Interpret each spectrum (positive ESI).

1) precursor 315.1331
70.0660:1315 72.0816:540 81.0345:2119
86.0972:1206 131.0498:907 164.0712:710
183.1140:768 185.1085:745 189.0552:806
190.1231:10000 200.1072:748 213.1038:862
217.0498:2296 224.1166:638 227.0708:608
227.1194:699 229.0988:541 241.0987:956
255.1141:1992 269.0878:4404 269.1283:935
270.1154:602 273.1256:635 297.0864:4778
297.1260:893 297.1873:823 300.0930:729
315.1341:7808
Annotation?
Losses from the precursor: C2H4O2 to 255.1141. Small ions: 86.0972 C5H12N+, 72.0816 C4H10N+. No confident formula. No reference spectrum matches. Retention time: 632 s.

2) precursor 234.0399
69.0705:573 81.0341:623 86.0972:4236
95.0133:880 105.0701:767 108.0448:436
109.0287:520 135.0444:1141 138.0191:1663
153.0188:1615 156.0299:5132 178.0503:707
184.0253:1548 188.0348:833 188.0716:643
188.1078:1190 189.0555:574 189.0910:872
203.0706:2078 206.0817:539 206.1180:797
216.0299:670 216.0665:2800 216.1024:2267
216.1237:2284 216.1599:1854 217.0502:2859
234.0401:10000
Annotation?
Losses from the precursor: H2O to 216.0299, CH2O2 to 188.0348. Fragment formulas: 184.0253 C7H6NO5+, 153.0188 C7H5O4+, 138.0191 C6H4NO3+, 135.0444 C8H7O2+. Ion C11H8NO5+, likely [M+H]+ of C11H7NO5; structure open. Retention time: 635 s.

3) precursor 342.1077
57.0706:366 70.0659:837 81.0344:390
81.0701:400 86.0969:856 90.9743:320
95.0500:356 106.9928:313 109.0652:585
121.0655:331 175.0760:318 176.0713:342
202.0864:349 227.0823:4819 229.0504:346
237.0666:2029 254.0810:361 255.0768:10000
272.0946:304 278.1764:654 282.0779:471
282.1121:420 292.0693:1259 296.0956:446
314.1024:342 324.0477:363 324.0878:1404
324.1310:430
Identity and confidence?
Small ions: 109.0652 C7H9O+, 86.0969 C5H12N+, 70.0659 C4H8N+. No confident formula. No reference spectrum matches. Retention time: 633 s.

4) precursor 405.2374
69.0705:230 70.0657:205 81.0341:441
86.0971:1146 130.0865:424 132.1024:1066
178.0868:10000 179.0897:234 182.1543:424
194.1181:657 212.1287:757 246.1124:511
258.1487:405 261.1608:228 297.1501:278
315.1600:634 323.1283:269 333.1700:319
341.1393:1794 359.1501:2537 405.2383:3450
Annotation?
Small ions: 132.1024 C6H14NO2+, 86.0971 C5H12N+. Formula candidates: C22H33N2O5+, score 0.08. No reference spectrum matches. Retention time: 629 s.

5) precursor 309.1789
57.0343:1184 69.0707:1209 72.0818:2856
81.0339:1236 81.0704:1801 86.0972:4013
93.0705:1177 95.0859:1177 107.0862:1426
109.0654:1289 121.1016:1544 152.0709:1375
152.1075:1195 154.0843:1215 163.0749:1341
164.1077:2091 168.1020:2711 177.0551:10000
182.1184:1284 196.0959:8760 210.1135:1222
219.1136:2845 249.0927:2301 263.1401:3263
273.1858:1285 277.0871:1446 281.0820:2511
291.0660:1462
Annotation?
Small ions: 152.1075 C9H14NO+, 121.1016 C9H13+, 109.0654 C7H9O+, 107.0862 C8H11+, 86.0972 C5H12N+, 81.0704 C6H9+, 81.0339 C5H5O+, 69.0707 C5H9+. No confident formula. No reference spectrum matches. Retention time: 631 s.

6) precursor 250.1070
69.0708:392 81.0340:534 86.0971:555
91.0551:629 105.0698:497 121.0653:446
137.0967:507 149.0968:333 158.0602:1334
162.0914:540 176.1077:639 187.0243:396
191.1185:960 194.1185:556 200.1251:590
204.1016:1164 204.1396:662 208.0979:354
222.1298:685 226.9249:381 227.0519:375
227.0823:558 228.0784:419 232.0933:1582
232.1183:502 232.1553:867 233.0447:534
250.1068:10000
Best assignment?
Losses from the precursor: C2H2O to 208.0979, CH2O2 to 204.1016, C2H2O3 to 176.1077, C5H7NO3 to 121.0653. Small ions: 149.0968 C10H13O+, 137.0967 C9H13O+, 121.0653 C8H9O+, 105.0698 C8H9+, 91.0551 C7H7+, 86.0971 C5H12N+, 81.0340 C5H5O+. No confident formula. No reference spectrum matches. Retention time: 630 s.

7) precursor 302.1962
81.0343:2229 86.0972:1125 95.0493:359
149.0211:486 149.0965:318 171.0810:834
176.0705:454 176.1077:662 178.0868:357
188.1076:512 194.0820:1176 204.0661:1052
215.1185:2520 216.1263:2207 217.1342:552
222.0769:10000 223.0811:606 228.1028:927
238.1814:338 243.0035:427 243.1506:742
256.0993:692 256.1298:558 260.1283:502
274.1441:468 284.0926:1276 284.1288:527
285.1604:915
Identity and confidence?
Tentative composition C15H28NO5+. A better scan would help confirm this. Much of the strong signal is not assigned to this ion. Retention time: 632 s.

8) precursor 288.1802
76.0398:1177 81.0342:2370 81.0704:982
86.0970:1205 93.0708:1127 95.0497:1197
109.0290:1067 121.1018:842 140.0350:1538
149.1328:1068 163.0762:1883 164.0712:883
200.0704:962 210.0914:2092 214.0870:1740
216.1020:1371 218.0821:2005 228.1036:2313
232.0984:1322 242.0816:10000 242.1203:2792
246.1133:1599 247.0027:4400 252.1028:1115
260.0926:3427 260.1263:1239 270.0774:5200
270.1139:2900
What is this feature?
Small ions: 149.1328 C11H17+, 121.1018 C9H13+, 95.0497 C6H7O+, 93.0708 C7H9+, 86.0970 C5H12N+, 81.0704 C6H9+, 81.0342 C5H5O+, 76.0398 C2H6NO2+. No confident formula. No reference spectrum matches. Retention time: 629 s.

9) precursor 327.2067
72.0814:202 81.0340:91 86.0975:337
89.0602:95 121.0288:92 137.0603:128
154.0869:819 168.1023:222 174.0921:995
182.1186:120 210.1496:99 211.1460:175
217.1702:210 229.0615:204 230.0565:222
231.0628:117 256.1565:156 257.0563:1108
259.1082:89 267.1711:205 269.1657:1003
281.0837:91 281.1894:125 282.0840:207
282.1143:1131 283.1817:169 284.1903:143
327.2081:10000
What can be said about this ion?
Likely metal adduct ion. Retention time: 632 s.

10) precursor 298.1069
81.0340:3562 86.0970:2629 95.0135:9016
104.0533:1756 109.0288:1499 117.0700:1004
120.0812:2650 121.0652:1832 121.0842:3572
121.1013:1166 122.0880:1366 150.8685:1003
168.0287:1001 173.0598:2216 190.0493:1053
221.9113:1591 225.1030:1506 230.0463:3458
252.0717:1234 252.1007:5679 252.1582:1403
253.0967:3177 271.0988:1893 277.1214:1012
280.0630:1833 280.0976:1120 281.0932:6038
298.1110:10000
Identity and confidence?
Losses from the precursor: H2O to 280.0976, C5H8 to 230.0463. Fragments: 230.0463 C12H8NO4+, 95.0135 C5H3O2+, 81.0340 C5H5O+. Tentative composition C17H16NO4+. Retention time: 629 s.

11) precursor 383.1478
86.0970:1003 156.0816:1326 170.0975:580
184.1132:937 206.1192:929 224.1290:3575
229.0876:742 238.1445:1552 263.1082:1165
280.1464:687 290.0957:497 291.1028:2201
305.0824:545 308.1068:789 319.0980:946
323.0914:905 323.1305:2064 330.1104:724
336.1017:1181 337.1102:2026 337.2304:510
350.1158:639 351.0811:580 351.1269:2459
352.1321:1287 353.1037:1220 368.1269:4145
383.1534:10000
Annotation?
Likely metal adduct ion. Retention time: 630 s.

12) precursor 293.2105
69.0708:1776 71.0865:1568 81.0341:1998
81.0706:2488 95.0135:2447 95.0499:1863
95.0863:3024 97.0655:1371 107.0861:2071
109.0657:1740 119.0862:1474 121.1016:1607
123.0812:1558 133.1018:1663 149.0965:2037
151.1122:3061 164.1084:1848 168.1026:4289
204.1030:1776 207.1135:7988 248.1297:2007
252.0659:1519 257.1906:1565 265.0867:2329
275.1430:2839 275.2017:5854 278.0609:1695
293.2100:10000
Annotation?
Losses from the precursor: H2O to 275.2017, 2 H2O to 257.1906. Small ions: 151.1122 C10H15O+, 149.0965 C10H13O+, 107.0861 C8H11+, 95.0863 C7H11+, 95.0499 C6H7O+, 95.0135 C5H3O2+, 81.0706 C6H9+, 81.0341 C5H5O+. No confident formula. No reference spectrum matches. Retention time: 630 s.

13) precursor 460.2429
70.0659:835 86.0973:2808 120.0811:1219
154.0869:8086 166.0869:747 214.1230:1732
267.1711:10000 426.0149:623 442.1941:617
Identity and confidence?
Small ions: 154.0869 C8H12NO2+, 120.0811 C8H10N+, 86.0973 C5H12N+, 70.0659 C4H8N+. No confident formula. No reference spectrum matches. Retention time: 629 s.

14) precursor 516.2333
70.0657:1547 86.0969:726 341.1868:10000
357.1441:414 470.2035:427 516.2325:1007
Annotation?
Small ions: 86.0969 C5H12N+, 70.0657 C4H8N+. Formula candidates: C26H34N3O8+, score 0.15. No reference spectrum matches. Retention time: 631 s.

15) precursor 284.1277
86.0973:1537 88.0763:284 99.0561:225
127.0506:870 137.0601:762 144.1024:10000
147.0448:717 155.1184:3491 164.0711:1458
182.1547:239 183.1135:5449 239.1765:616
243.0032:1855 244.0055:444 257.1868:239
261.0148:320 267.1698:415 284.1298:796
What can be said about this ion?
Tentative composition C17H18NO3+. This ion alone may not settle the call. Retention time: 630 s.

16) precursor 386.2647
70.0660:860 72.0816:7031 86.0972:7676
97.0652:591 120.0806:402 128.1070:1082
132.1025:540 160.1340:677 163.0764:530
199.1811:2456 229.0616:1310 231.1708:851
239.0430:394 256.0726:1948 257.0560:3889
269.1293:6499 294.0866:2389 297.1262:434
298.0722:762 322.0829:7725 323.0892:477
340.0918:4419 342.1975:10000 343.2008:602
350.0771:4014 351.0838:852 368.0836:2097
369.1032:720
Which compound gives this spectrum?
Composition C19H36N3O5+; not identified further. A better scan would help confirm this. Much of the strong signal is not assigned to this ion. Retention time: 632 s.

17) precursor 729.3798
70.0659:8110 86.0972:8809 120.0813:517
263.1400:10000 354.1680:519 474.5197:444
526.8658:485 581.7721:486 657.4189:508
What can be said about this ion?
Small ions: 120.0813 C8H10N+, 86.0972 C5H12N+, 70.0659 C4H8N+. Formula candidates: C35H57N2O14+, score 0.22. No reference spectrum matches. Retention time: 632 s.

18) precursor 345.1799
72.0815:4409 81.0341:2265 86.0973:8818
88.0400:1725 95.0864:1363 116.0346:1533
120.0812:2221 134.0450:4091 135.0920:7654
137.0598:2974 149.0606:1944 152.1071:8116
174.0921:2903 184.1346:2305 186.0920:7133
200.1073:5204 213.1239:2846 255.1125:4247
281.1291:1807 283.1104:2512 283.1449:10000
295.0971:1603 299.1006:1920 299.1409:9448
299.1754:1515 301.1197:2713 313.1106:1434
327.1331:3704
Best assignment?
Losses from the precursor: CH2O2 to 299.1754. Fragments: 299.1409 C17H19N2O3+, 283.1449 C17H19N2O2+, 86.0973 C5H12N+. Tentative composition C19H25N2O4+. Retention time: 630 s.

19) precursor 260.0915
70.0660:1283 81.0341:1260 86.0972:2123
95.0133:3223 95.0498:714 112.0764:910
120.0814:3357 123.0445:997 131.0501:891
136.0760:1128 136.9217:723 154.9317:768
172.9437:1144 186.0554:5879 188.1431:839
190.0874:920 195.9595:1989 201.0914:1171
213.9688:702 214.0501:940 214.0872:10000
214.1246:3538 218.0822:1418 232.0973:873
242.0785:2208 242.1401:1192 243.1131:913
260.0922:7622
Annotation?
Losses from the precursor: C2H2O to 218.0822, CH2O2 to 214.0872. Assigned ions: 218.0822 C12H12NO3+, 214.0872 C13H12NO2+, 186.0554 C11H8NO2+, 120.0814 C8H10N+, 95.0133 C5H3O2+, 70.0660 C4H8N+. Tentatively 2-(furan-2-carbonylamino)-3-phenylpropanoic acid, O=C(NC(Cc1ccccc1)C(=O)O)c1ccco1 or a related isomer (C14H13NO4, [M+H]+). Retention time: 634 s.
Candidates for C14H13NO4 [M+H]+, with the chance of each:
- 2-(furan-2-carbonylamino)-3-phenylpropanoic acid, O=C(NC(Cc1ccccc1)C(=O)O)c1ccco1: 0.23
- something else: 0.77

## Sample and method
Source given for the study: cereal vinegar sediment (food)
Acquired on: Q Exactive HF-X
Preparation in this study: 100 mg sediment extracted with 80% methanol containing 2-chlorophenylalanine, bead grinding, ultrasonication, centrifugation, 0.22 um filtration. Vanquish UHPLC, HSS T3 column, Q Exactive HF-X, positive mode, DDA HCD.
Method: positive mode, HSS T3, Q Exactive HF-X
Extract: 80% methanol
Material: cereal vinegar sediment
Data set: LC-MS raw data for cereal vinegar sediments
